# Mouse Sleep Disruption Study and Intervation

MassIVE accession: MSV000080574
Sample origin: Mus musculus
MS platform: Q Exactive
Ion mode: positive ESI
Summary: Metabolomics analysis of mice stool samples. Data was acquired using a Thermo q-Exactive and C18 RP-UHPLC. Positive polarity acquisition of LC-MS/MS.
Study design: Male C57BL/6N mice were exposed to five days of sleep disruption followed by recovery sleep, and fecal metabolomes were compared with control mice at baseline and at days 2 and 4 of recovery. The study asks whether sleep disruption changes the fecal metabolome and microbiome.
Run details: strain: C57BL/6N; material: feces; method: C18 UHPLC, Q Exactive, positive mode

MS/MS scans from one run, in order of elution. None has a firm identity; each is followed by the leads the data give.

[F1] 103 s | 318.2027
60.0449 -- 7 = C2H6NO+, 70.0655 -- 4 = C4H8N+, 72.0811 -- 22 = C4H10N+, 86.0966 -- 23 = C5H12N+, 87.0554 -- 10 = C3H7N2O+, 114.0914 -- 8 = C6H12NO+, 132.1019 -- 8 = C6H14NO2+, 159.1130 -- 100 = C7H15N2O2+, 160.1167 -- 8, 173.1286 -- 25 = C8H17N2O2+, 187.1078 -- 27 = C8H15N2O3+, 201.1234 -- 5 = C9H17N2O3+, 277.1291 -- 6
[M+H]+ of C14H27N3O5; a weak lead is Ser-Val-Leu, CC(C)CC(NC(=O)C(NC(=O)C(N)CO)C(C)C)C(=O)O or something close to it. Class: Carboxylic acids and derivatives. (p = 0.52).
Ranked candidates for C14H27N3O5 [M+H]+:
0.20 Ser-Val-Ile, CCC(C)C(NC(=O)C(NC(=O)C(N)CO)C(C)C)C(=O)O
0.15 Ser-Val-Leu, CC(C)CC(NC(=O)C(NC(=O)C(N)CO)C(C)C)C(=O)O
0.07 Ser-Leu-Val, CC(C)CC(NC(=O)C(N)CO)C(=O)NC(C(=O)O)C(C)C
0.58 none of these

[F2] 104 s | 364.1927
56.0500 -- 5 = C3H6N+, 70.0655 -- 46 = C4H8N+, 72.0811 -- 23 = C4H10N+, 74.0604 -- 12 = C3H8NO+, 84.0446 -- 10 = C4H6NO+, 84.0810 -- 24 = C5H10N+, 86.0966 -- 65 = C5H12N+, 101.0711 -- 18 = C4H9N2O+, 110.0713 -- 12 = C5H8N3+, 116.0707 -- 25 = C5H10NO2+, 120.0809 -- 12, 129.1023 -- 8, 130.0863 -- 6 = C6H12NO2+, 136.0758 -- 6 = C8H10NO+, 142.1227 -- 6 = C8H16NO+, 143.1178 -- 8 = C7H15N2O+, 159.0919 -- 6 = C10H11N2+, 187.1443 -- 100 = C9H19N2O2+, 188.0706 -- 14 = C11H10NO2+, 188.1479 -- 11, 205.0972 -- 6, 215.1393 -- 21 = C10H19N2O3+
[M+H]+ of C15H29N3O5S; a weak lead is Ile-Met-Thr, CCC(C)C(N)C(=O)NC(CCSC)C(=O)NC(C(=O)O)C(C)O or something close to it. (p = 0.52)

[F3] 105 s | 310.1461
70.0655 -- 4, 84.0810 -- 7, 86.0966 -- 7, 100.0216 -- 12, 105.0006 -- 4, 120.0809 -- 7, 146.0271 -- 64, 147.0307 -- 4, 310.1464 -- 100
Fragments with one fitting formula: 86.0966 C5H12N+, 84.0810 C5H10N+, 70.0655 C4H8N+. Formula candidates: C16H24NO3S+ 0.22.

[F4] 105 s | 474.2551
70.0655 -- 50 = C4H8N+, 72.0811 -- 79 = C4H10N+, 84.0445 -- 15 = C4H6NO+, 84.0810 -- 17 = C5H10N+, 86.0966 -- 100 = C5H12N+, 101.0710 -- 8 = C4H9N2O+, 102.0551 -- 14 = C4H8NO2+, 110.0715 -- 10 = C5H8N3+, 116.0707 -- 12 = C5H10NO2+, 129.1024 -- 10, 132.1020 -- 16 = C6H14NO2+, 136.0758 -- 31 = C8H10NO+, 143.1178 -- 8 = C7H15N2O+, 183.1127 -- 10 = C9H15N2O2+, 199.1806 -- 14 = C11H23N2O+, 201.1237 -- 27 = C9H17N2O3+, 210.1287 -- 8 = C15H16N+, 215.1393 -- 10 = C10H19N2O3+, 229.1187 -- 23 = C10H17N2O4+, 229.1546 -- 18 = C11H21N2O3+, 231.0976 -- 12 = C9H15N2O5+, 265.1179 -- 9 = C13H17N2O4+
Ion C20H36N5O8+, likely [M+H]+ of C20H35N5O8; structure open. A better scan would help confirm this. (p = 0.88)

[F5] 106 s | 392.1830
57.0704 -- 12 = C4H9+, 70.0655 -- 67 = C4H8N+, 71.0859 -- 15 = C5H11+, 72.0811 -- 29 = C4H10N+, 84.0446 -- 15 = C4H6NO+, 84.0810 -- 32 = C5H10N+, 86.0966 -- 69 = C5H12N+, 102.0550 -- 9 = C4H8NO2+, 110.0714 -- 16 = C5H8N3+, 116.0707 -- 38 = C5H10NO2+, 120.0808 -- 60, 129.1024 -- 12, 136.0758 -- 9 = C8H10NO+, 149.0235 -- 100 = C8H5O3+, 150.0269 -- 10, 150.0583 -- 13, 167.0340 -- 9 = C8H7O4+, 188.0704 -- 13 = C11H10NO2+, 197.1288 -- 10 = C10H17N2O2+, 215.1391 -- 12 = C10H19N2O3+, 233.1650 -- 18 = C14H21N2O+, 245.1135 -- 10 = C10H17N2O5+
[M+H]+ of C19H25N3O6; a weak lead is Phe-Glu-Pro, NC(Cc1ccccc1)C(=O)NC(CCC(=O)O)C(=O)N1CCCC1C(=O)O or something close to it. Class: Carboxylic acids and derivatives. (p = 0.51).
Ranked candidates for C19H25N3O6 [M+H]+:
0.18 Phe-Glu-Pro, NC(Cc1ccccc1)C(=O)NC(CCC(=O)O)C(=O)N1CCCC1C(=O)O
0.03 Glu-Phe-Pro, NC(CCC(=O)O)C(=O)NC(Cc1ccccc1)C(=O)N1CCCC1C(=O)O
0.79 none of these

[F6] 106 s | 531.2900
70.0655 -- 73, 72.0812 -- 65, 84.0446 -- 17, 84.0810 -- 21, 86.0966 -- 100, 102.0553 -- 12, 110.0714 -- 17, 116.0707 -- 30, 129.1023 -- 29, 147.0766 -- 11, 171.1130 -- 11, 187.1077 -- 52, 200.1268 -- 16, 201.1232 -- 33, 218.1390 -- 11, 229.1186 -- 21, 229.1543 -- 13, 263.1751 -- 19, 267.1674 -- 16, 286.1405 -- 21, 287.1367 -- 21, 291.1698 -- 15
Fragments with one fitting formula: 147.0766 C5H11N2O3+, 116.0707 C5H10NO2+, 110.0714 C5H8N3+, 102.0553 C4H8NO2+, 86.0966 C5H12N+, 84.0810 C5H10N+, 84.0446 C4H6NO+, 72.0812 C4H10N+, 70.0655 C4H8N+. Possible markers: 110.0714 (histidine immonium), 86.0966 (leucine or isoleucine immonium), 84.0810 (lysine or pipecolate immonium).

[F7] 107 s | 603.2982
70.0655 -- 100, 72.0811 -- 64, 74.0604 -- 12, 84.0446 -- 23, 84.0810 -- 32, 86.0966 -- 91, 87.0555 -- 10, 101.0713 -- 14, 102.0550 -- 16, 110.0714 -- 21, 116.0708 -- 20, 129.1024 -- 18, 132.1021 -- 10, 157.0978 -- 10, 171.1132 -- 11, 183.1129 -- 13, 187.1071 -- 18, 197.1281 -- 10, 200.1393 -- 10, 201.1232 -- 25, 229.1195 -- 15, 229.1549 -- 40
Fragments with one fitting formula: 171.1132 C8H15N2O2+, 132.1021 C6H14NO2+, 116.0708 C5H10NO2+, 110.0714 C5H8N3+, 102.0550 C4H8NO2+, 101.0713 C4H9N2O+, 87.0555 C3H7N2O+, 86.0966 C5H12N+, 84.0810 C5H10N+, 84.0446 C4H6NO+, 74.0604 C3H8NO+, 72.0811 C4H10N+, 70.0655 C4H8N+. Possible markers: 110.0714 (histidine immonium), 86.0966 (leucine or isoleucine immonium), 84.0810 (lysine or pipecolate immonium). Formula candidates: C25H43N6O11+ 0.14.

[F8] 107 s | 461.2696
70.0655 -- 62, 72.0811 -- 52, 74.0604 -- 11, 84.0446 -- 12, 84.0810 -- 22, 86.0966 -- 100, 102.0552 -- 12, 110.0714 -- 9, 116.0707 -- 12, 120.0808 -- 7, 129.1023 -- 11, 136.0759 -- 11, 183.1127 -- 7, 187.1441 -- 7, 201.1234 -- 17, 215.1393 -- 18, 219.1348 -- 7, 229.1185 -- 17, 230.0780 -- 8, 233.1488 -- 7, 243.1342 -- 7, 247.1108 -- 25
Fragments with one fitting formula: 136.0759 C8H10NO+, 116.0707 C5H10NO2+, 110.0714 C5H8N3+, 102.0552 C4H8NO2+, 86.0966 C5H12N+, 84.0810 C5H10N+, 84.0446 C4H6NO+, 74.0604 C3H8NO+, 72.0811 C4H10N+, 70.0655 C4H8N+. Possible markers: 86.0966 (leucine or isoleucine immonium), 84.0810 (lysine or pipecolate immonium), 70.0655 (proline immonium).

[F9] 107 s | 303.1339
70.0655 -- 29 = C4H8N+, 72.0811 -- 73 = C4H10N+, 84.0810 -- 12 = C5H10N+, 86.0966 -- 62 = C5H12N+, 87.0998 -- 4, 110.0714 -- 5, 116.0707 -- 5 = C5H10NO2+, 120.0809 -- 7, 132.1020 -- 12 = C6H14NO2+, 143.1180 -- 100, 144.1031 -- 5, 144.1216 -- 11, 157.1337 -- 34, 171.1129 -- 35 = C8H15N2O2+, 172.1167 -- 5, 185.1287 -- 10, 195.0918 -- 58 = C13H11N2+, 196.0952 -- 8, 207.0921 -- 8 = C14H11N2+, 285.1231 -- 79 = C16H17N2O3+, 286.1268 -- 16, 303.1334 -- 61 = C16H19N2O4+ precursor
The ion is C16H19N2O4+. (p = 0.96)

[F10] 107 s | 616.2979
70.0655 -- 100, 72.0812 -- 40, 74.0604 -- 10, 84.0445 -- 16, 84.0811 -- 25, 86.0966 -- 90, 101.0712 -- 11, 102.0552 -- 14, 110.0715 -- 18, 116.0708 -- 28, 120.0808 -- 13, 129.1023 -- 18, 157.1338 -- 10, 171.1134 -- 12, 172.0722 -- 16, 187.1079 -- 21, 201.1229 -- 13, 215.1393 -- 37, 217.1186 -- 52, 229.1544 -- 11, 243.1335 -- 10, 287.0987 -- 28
Fragments with one fitting formula: 157.1338 C8H17N2O+, 116.0708 C5H10NO2+, 102.0552 C4H8NO2+, 101.0712 C4H9N2O+, 86.0966 C5H12N+, 84.0811 C5H10N+, 84.0445 C4H6NO+, 74.0604 C3H8NO+, 72.0812 C4H10N+, 70.0655 C4H8N+. Possible markers: 86.0966 (leucine or isoleucine immonium), 84.0811 (lysine or pipecolate immonium), 84.0445 (glutamate or glutamine fragment).

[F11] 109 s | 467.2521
70.0655 -- 13 = C4H8N+, 72.0811 -- 10 = C4H10N+, 84.0445 -- 4 = C4H6NO+, 84.0810 -- 11 = C5H10N+, 86.0966 -- 30 = C5H12N+, 110.0714 -- 9 = C5H8N3+, 116.0707 -- 4 = C5H10NO2+, 120.0808 -- 7, 130.0863 -- 3 = C6H12NO2+, 136.0759 -- 6 = C8H10NO+, 172.0719 -- 3 = C6H10N3O3+, 191.1180 -- 6 = C11H15N2O+, 201.1236 -- 4 = C9H17N2O3+, 209.1406 -- 3 = C10H17N4O+, 237.1362 -- 3, 296.1595 -- 4 = C14H22N3O4+, 318.2180 -- 6 = C18H28N3O2+, 362.2077 -- 16 = C19H28N3O4+, 363.2104 -- 3, 423.2590 -- 3 = C21H35N4O5+, 425.2398 -- 5 = C20H33N4O6+, 467.2504 -- 100 = C22H35N4O7+ precursor
Best ion formula, uncertain: C22H35N4O7+. (p = 0.72)

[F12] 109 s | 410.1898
70.0655 -- 29 = C4H8N+, 72.0811 -- 26 = C4H10N+, 74.0604 -- 7 = C3H8NO+, 84.0447 -- 8 = C4H6NO+, 84.0810 -- 26 = C5H10N+, 86.0966 -- 100 = C5H12N+, 87.0999 -- 6, 88.0395 -- 8 = C3H6NO2+, 110.0715 -- 6 = C5H8N3+, 116.0708 -- 14 = C5H10NO2+, 120.0809 -- 30, 129.1023 -- 9, 130.0864 -- 10 = C6H12NO2+, 136.0758 -- 22 = C8H10NO+, 141.1024 -- 7 = C7H13N2O+, 156.1022 -- 10 = C8H14NO2+, 165.0550 -- 11 = C9H9O3+, 182.0813 -- 16 = C9H12NO3+, 183.1129 -- 10 = C9H15N2O2+, 201.1235 -- 96 = C9H17N2O3+, 202.1269 -- 9, 229.1185 -- 17 = C10H17N2O4+
[M+H]+ of C19H27N3O7; a weak lead is Ile-Asp-Tyr, CCC(C)C(N)C(=O)NC(CC(=O)O)C(=O)NC(Cc1ccc(O)cc1)C(=O)O or something close to it. Class: Polypeptides. (p = 0.52).
Ranked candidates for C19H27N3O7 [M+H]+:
0.37 Ile-Asp-Tyr, CCC(C)C(N)C(=O)NC(CC(=O)O)C(=O)NC(Cc1ccc(O)cc1)C(=O)O
0.08 Leu-Asp-Tyr, CC(C)CC(N)C(=O)NC(CC(=O)O)C(=O)NC(Cc1ccc(O)cc1)C(=O)O
0.55 none of these

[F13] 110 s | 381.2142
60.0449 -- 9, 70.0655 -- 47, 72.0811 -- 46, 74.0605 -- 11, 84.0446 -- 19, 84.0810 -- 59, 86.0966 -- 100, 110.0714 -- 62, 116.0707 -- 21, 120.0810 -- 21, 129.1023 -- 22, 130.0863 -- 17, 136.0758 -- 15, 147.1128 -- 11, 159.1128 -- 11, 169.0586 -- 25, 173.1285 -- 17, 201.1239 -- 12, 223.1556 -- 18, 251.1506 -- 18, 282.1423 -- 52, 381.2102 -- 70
Fragments with one fitting formula: 147.1128 C6H15N2O2+, 116.0707 C5H10NO2+, 110.0714 C5H8N3+, 86.0966 C5H12N+, 84.0810 C5H10N+, 84.0446 C4H6NO+, 74.0605 C3H8NO+, 72.0811 C4H10N+, 70.0655 C4H8N+, 60.0449 C2H6NO+. Possible markers: 110.0714 (histidine immonium), 86.0966 (leucine or isoleucine immonium), 84.0810 (lysine or pipecolate immonium).

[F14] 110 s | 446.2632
60.0449 -- 8 = C2H6NO+, 70.0655 -- 27 = C4H8N+, 72.0811 -- 41 = C4H10N+, 74.0604 -- 10 = C3H8NO+, 84.0445 -- 8 = C4H6NO+, 84.0810 -- 17 = C5H10N+, 86.0966 -- 100 = C5H12N+, 102.0551 -- 6 = C4H8NO2+, 105.0659 -- 5 = C3H9N2O2+, 110.0714 -- 6 = C5H8N3+, 116.0707 -- 12 = C5H10NO2+, 129.1022 -- 9, 136.0756 -- 5 = C8H10NO+, 173.1289 -- 7 = C8H17N2O2+, 187.1443 -- 8 = C9H19N2O2+, 201.1234 -- 9 = C9H17N2O3+, 215.1393 -- 5 = C10H19N2O3+, 216.0983 -- 19 = C8H14N3O4+, 217.0824 -- 6 = C8H13N2O5+, 219.1343 -- 8 = C9H19N2O4+, 228.1348 -- 6 = C10H18N3O3+, 231.1705 -- 5 = C11H23N2O3+
Best ion formula, uncertain: C19H36N5O7+. A better scan would help confirm this. (p = 0.77)

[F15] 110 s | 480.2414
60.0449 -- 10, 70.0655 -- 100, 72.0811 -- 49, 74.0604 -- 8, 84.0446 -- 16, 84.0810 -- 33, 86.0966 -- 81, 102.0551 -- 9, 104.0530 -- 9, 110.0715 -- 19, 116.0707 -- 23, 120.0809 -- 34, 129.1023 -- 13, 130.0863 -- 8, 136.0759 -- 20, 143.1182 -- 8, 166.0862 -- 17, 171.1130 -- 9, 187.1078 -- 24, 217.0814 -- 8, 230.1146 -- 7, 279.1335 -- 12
Fragments with one fitting formula: 143.1182 C7H15N2O+, 136.0759 C8H10NO+, 116.0707 C5H10NO2+, 102.0551 C4H8NO2+, 86.0966 C5H12N+, 84.0810 C5H10N+, 84.0446 C4H6NO+, 74.0604 C3H8NO+, 72.0811 C4H10N+, 70.0655 C4H8N+, 60.0449 C2H6NO+. Possible markers: 136.0759 (tyrosine immonium), 86.0966 (leucine or isoleucine immonium), 84.0810 (lysine or pipecolate immonium).
